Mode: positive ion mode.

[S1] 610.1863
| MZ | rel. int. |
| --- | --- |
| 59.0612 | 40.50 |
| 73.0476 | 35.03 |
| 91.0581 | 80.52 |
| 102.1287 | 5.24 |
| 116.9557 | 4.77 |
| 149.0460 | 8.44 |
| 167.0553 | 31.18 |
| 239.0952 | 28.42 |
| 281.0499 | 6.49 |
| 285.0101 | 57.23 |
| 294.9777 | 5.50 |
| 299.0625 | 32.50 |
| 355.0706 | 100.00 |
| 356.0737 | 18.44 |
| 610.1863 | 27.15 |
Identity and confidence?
Likely siloxane background ion. Estimated probability 0.95. Elutes at 489 s.

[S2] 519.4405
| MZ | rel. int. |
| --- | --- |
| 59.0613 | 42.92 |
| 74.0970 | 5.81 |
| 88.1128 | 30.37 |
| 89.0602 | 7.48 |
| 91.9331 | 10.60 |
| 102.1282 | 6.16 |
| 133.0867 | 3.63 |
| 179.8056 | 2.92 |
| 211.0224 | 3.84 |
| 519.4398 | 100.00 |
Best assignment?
Ion formula C31H60NaO4+; adduct and structure open. Another ion of the same compound would help confirm this. Elutes at 490 s.

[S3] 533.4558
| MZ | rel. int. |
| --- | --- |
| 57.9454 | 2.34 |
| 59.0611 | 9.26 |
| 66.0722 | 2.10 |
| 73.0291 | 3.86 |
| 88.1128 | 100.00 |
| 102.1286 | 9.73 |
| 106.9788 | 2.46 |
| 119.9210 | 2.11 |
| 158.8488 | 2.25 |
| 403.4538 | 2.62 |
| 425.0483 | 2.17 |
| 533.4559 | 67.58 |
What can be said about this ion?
Ion formula C32H62NaO4+; adduct and structure open. Another ion of the same compound would help confirm this. Much of the strong signal is not assigned to this ion. Elutes at 490 s.

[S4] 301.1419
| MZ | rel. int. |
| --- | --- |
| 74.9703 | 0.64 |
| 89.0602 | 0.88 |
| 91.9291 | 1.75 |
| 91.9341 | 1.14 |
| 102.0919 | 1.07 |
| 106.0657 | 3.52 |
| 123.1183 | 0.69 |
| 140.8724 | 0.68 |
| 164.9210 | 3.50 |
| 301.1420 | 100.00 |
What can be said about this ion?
Fragments with one fitting formula: 123.1183 C9H15+, 106.0657 C7H8N+, 89.0602 C4H9O2+. Elutes at 491 s.

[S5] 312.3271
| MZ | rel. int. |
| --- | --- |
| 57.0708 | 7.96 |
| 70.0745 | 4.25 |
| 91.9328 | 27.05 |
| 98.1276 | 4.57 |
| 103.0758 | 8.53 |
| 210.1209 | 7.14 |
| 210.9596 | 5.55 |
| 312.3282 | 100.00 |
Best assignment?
Ion formula C20H42NO+; adduct and structure open. This scan alone may not settle the call. Elutes at 493 s.

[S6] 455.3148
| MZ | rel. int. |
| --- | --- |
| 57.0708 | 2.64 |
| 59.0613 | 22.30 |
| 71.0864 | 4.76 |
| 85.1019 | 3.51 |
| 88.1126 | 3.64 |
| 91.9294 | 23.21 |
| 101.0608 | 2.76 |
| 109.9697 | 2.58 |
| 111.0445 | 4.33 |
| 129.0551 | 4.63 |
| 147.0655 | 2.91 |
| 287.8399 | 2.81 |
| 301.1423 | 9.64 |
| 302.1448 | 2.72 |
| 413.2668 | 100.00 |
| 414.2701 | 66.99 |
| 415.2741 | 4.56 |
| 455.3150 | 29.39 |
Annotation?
Tentative composition C27H44NaO4+. Elutes at 497 s.

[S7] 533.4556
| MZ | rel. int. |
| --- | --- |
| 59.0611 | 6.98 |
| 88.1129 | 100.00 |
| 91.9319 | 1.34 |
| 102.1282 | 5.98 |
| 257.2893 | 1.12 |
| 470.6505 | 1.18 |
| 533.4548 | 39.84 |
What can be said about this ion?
Ion formula C32H62NaO4+; adduct and structure open. Another ion of the same compound would help confirm this. Much of the strong signal is not assigned to this ion. Elutes at 500 s.

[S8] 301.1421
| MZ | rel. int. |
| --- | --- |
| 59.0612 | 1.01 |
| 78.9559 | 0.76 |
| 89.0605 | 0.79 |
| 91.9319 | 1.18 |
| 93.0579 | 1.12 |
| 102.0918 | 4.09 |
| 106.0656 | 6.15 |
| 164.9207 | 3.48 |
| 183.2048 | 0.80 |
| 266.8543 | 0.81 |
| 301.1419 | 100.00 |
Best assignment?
Fragments with one fitting formula: 106.0656 C7H8N+, 89.0605 C4H9O2+, 59.0612 C2H7N2+. Elutes at 501 s.

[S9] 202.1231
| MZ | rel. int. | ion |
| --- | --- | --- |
| 102.0922 | 1.27 |  |
| 145.0889 | 1.30 |  |
| 173.0842 | 1.52 |  |
| 174.0918 | 42.38 | C11H12NO+ |
| 175.0952 | 3.45 |  |
| 202.1231 | 100.00 | C13H16NO+ (precursor) |
What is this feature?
Tentatively 6-ethoxy-2,4-dimethylquinoline, CCOc1ccc2nc(C)cc(C)c2c1 (C13H15NO, [M+H]+). Likely class: Quinolines and derivatives. Estimated probability 0.67. Elutes at 501 s.
Chance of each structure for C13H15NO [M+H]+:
6-ethoxy-2,4-dimethylquinoline, CCOc1ccc2nc(C)cc(C)c2c1 (0.67)
something else (0.33)

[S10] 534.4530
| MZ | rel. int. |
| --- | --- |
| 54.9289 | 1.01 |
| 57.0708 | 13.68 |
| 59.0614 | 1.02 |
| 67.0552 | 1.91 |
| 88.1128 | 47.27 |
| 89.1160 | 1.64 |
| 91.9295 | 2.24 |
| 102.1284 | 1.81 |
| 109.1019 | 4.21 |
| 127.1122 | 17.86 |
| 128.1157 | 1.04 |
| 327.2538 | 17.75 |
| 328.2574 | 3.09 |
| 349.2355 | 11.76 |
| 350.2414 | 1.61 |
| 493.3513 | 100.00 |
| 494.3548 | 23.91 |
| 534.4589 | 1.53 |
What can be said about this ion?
Fragments with one fitting formula: 88.1128 C5H14N+, 57.0708 C4H9+. Elutes at 509 s.

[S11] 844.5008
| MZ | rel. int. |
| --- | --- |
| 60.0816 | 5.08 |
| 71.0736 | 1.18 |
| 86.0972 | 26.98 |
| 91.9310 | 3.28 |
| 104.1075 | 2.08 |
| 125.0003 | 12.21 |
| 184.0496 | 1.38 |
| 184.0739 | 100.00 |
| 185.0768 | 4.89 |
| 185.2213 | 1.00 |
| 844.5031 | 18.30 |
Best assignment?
Fragments with one fitting formula: 86.0972 C5H12N+, 60.0816 C3H10N+. Elutes at 513 s.

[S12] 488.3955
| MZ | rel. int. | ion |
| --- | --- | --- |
| 57.0709 | 40.48 | C4H9+ |
| 58.0742 | 1.49 |  |
| 67.0552 | 4.89 | C5H7+ |
| 109.1018 | 10.03 | C8H13+ |
| 127.1123 | 41.02 | C8H15O+ |
| 128.1154 | 2.35 |  |
| 327.2538 | 100.00 | C19H35O4+ |
| 328.2573 | 17.09 |  |
Annotation?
Tentative composition C27H54NO6+. Elutes at 514 s.

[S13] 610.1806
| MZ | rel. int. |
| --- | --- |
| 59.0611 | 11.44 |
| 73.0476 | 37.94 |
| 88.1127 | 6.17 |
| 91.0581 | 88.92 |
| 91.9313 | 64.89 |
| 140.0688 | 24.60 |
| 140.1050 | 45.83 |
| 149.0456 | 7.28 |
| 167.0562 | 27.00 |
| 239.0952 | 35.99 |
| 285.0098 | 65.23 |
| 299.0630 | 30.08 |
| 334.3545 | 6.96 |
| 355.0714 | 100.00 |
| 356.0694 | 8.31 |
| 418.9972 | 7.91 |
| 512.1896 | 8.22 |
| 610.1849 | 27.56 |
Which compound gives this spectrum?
Likely siloxane background ion. Estimated probability 0.95. Elutes at 515 s.

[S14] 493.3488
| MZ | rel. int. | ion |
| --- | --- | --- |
| 54.9287 | 0.63 |  |
| 57.0708 | 16.87 | C4H9+ |
| 67.0550 | 2.81 | C5H7+ |
| 91.9309 | 3.35 |  |
| 95.1019 | 0.56 |  |
| 109.1017 | 3.41 | C8H13+ |
| 127.1122 | 19.67 | C8H15O+ |
| 128.1149 | 0.54 |  |
| 240.7470 | 0.52 |  |
| 327.2533 | 16.32 |  |
| 327.2893 | 0.82 | C20H39O3+ |
| 328.2561 | 2.28 |  |
| 349.2357 | 12.77 | C19H34NaO4+ |
| 350.2395 | 0.83 |  |
| 493.3511 | 100.00 | C27H50NaO6+ (precursor) |
Which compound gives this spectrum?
Tentative composition C27H50NaO6+. Elutes at 517 s.

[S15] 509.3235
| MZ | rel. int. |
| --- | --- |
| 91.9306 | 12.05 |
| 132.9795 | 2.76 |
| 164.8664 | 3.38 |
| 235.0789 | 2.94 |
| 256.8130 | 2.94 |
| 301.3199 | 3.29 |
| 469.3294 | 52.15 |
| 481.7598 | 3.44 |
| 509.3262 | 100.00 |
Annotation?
Tentative composition C27H50KO6+. Elutes at 520 s.

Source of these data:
Source: Homo sapiens
Acquired on: Q-Exactive
Preparation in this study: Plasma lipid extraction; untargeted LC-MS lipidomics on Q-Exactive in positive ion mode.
Material: plasma
Clinical group: early-stage lung cancer
Method: positive mode LC-MS, Q-Exactive
Title: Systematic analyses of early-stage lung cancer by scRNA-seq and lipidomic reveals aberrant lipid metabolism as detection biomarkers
